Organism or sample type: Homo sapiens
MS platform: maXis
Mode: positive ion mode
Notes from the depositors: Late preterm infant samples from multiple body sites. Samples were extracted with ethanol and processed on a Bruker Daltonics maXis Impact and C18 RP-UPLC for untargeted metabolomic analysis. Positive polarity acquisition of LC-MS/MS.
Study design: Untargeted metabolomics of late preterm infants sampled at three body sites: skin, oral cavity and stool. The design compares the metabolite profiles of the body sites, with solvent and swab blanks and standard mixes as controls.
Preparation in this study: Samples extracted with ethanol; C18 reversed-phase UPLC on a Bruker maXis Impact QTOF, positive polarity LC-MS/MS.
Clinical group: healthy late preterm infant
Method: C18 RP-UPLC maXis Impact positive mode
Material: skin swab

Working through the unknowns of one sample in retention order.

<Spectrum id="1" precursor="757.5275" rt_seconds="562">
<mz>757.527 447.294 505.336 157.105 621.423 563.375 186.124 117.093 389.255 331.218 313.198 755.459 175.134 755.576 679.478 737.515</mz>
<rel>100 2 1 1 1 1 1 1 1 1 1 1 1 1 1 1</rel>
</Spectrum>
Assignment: Ion formula probably C42H75N2NaO6P+. Another ion of the same compound would help confirm this.
Peaks: 117.093 C6H13O2+ | 175.134 C9H19O3+ | 186.124 C11H17NNa+ | 679.478 C36H69N2NaO6P+ | 757.527 C42H75N2NaO6P+ (precursor)

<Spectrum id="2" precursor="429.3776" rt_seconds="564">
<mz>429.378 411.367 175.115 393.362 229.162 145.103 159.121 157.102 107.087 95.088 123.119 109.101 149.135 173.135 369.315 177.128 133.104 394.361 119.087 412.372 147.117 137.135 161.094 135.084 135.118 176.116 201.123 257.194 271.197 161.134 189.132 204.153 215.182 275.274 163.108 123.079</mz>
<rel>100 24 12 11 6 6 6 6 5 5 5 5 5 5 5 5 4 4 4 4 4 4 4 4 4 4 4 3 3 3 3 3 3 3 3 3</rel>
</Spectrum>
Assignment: Ion formula probably C29H49O2+.
Peaks: 107.087 C8H11+ | 109.101 C8H13+ | 119.087 C9H11+ | 123.079 C8H11O+ | 123.119 C9H15+ | 135.118 C10H15+ | 145.103 C11H13+ | 147.117 C11H15+ | 149.135 C11H17+ | 157.102 C12H13+ | 161.134 C12H17+ | 177.128 C12H17O+ | 215.182 C16H23+ | 257.194 C18H25O+ | 275.274 C20H35+ | 369.315 C26H41O+ | 411.367 C29H47O+ | 429.378 C29H49O2+ (precursor)

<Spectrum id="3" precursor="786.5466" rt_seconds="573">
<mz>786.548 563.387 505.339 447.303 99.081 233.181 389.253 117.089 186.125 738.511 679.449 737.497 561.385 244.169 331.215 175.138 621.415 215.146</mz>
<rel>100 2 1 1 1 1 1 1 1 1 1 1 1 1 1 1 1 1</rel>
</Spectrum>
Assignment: A weak lead: PC O-36:6, C44H78NO7P, [M+Na]+. Another ion of the same compound would help confirm this.
Peaks: 99.081 C6H11O+ | 186.125 C11H17NNa+ | 215.146 C15H19O+ | 786.548 C44H78NNaO7P+ (precursor)

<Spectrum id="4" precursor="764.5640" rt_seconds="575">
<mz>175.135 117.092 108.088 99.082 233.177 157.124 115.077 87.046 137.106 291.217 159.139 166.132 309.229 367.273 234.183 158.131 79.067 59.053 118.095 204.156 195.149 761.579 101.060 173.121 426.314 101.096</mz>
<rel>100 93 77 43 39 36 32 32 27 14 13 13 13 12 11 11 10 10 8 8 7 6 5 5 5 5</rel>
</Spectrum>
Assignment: A weak lead: PC O-36:6, C44H78NO7P, [M+H]+. A better scan would help confirm this.
Peaks: 99.082 C6H11O+ | 101.060 C5H9O2+ | 101.096 C6H13O+ | 115.077 C6H11O2+ | 117.092 C6H13O2+ | 157.124 C9H17O2+ | 159.139 C9H19O2+ | 175.135 C9H19O3+ | 233.177 C12H25O4+ | 426.314 C24H45NO3P+

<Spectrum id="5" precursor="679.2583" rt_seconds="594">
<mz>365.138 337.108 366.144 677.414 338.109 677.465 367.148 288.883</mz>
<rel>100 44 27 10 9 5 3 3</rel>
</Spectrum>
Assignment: Ranked ion formulas (unconfirmed): C33H43O15+ 0.25; C31H44NaO15+ 0.11. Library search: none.

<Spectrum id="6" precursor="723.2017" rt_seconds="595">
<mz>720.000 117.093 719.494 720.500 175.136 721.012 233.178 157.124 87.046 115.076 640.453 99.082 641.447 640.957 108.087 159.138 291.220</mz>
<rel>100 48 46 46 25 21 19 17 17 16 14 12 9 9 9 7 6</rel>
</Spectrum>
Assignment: Fragments with one fitting formula: 157.124 C9H17O2+, 117.093 C6H13O2+, 87.046 C4H7O2+. No confident formula. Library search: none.

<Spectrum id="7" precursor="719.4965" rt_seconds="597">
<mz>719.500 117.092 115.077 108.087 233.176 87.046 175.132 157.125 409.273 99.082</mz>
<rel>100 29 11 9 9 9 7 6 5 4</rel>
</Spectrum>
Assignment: Fragments with one fitting formula: 99.082 C6H11O+, 87.046 C4H7O2+. No confident formula. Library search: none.

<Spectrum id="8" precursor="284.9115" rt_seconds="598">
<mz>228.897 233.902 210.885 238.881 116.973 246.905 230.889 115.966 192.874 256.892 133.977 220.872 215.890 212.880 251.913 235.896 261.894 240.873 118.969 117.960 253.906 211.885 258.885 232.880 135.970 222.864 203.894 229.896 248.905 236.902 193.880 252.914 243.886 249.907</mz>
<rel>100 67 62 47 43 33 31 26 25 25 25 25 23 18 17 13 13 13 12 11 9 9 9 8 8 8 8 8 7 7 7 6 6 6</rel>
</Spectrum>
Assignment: Reads as inorganic or metal-containing ion.

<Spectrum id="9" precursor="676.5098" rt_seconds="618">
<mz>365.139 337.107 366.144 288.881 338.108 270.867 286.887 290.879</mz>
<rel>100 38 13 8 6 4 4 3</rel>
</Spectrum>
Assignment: Ranked ion formulas (unconfirmed): C47H66NO2+ 0.12. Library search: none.

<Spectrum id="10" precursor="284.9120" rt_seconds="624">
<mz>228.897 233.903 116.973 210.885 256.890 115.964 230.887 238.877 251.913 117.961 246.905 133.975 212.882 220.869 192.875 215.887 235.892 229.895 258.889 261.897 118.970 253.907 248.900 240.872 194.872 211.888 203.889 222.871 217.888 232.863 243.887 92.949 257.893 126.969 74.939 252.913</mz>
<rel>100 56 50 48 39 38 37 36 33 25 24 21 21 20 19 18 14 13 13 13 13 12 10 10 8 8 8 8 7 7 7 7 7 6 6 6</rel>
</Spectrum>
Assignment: Reads as inorganic or metal-containing ion.

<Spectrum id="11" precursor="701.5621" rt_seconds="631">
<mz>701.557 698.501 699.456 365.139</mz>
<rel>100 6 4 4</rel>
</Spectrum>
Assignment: Ion formula probably C38H78NaO9+. Another ion of the same compound would help confirm this.

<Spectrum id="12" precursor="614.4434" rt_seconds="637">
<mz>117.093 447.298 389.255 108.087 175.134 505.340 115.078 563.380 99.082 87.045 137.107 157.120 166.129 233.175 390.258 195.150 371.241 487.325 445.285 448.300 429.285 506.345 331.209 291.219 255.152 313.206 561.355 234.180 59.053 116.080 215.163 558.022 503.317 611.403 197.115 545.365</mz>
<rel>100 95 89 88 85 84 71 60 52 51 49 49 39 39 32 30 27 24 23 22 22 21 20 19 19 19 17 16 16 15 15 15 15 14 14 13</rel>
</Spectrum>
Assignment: Fragments with one fitting formula: 117.093 C6H13O2+, 87.045 C4H7O2+. No confident formula. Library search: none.

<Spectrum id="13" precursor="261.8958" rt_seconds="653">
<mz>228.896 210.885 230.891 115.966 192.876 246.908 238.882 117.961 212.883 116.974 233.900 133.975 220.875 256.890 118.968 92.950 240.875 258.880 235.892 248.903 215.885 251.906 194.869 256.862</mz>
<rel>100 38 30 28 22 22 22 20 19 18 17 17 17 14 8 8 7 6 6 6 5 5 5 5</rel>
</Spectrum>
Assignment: Reads as inorganic or metal-containing ion.

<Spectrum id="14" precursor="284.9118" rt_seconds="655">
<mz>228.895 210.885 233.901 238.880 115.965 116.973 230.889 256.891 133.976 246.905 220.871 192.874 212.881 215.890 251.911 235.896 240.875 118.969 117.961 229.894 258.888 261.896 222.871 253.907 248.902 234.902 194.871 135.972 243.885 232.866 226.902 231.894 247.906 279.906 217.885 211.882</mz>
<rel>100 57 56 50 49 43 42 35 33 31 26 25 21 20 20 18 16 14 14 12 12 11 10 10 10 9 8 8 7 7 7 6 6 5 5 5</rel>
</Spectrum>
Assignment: Reads as inorganic or metal-containing ion.

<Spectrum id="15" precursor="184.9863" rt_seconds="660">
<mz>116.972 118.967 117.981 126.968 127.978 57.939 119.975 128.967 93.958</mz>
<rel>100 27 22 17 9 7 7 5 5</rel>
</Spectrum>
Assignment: Reads as inorganic or metal-containing ion.

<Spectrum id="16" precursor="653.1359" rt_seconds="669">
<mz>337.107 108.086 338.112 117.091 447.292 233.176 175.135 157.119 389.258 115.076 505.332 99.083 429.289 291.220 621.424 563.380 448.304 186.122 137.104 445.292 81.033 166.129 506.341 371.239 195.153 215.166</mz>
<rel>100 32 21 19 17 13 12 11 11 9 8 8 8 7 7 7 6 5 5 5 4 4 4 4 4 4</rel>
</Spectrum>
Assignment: No confident formula. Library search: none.
